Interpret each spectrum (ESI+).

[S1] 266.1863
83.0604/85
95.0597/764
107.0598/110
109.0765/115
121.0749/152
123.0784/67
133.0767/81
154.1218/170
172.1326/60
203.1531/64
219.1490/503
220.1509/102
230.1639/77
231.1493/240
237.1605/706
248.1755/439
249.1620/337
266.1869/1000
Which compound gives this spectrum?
Mass differences fit H2O to 248.1755, H2O + NH3 to 231.1493, 2 H2O to 230.1639. Fragments with one fitting formula: 109.0765 C6H9N2+, 107.0598 C6H7N2+, 95.0597 C5H7N2+, 83.0604 C4H7N2+. tR 0.9 min.

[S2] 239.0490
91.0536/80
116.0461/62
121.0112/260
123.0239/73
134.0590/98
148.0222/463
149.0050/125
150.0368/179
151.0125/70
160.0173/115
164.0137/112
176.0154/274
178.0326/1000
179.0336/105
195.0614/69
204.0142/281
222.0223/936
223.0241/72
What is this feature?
Tentative composition C10H11N2O3S+. tR 0.9 min.
Annotated peaks: 91.0536: C7H7+; 121.0112: C7H5S+; 134.0590: C8H8NO+; 148.0222: C8H6NS+; 149.0050: C8H5OS+; 150.0368: C8H8NS+; 176.0154: C9H6NOS+; 178.0326: C9H8NOS+; 222.0223: C10H8NO3S+
Candidates for C10H10N2O3S [M+H]+, with the chance of each: 2-amino-3-(4-hydroxy-1,3-benzothiazol-7-yl)propanoic acid, NC(Cc1ccc(O)c2ncsc12)C(=O)O (0.13); not listed (0.87)

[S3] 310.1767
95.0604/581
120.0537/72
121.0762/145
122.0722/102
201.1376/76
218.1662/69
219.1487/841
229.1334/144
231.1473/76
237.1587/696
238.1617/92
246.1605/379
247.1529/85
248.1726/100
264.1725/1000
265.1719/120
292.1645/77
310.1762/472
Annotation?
Likely formula C15H23N3O4 ([M+H]+, ion C15H24N3O4+). Class: Carboxylic acids and derivatives. tR 1.0 min.
Annotated peaks: 95.0604: C5H7N2+; 121.0762: C7H9N2+; 122.0722: C8H10O+•; 201.1376: C13H17N2+; 219.1487: C13H19N2O+; 229.1334: C14H17N2O+; 237.1587: C13H21N2O2+; 246.1605: C14H20N3O+; 292.1645: C15H22N3O3+; 310.1762: C15H24N3O4+ precursor
Candidates for C15H23N3O4 [M+H]+, with the chance of each: O=C(O)CCCCCCCC1NC(C(=O)O)Cc2[nH]cnc21 (in silico) (0.13); NC(Cc1nc[nH]c1CC=CCCCCCC(=O)O)C(=O)O (in silico) (0.03); not listed (0.84)

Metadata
Instrument: maXis
This injection: method: LC-MS/MS positive mode, maXis Q-ToF; run type: standard; material: synthetic N-acyl amide mixture from C18:2 fatty acid
Data set: Synthetic mixtures of acyl amides
Tags: acyl amides, lipid
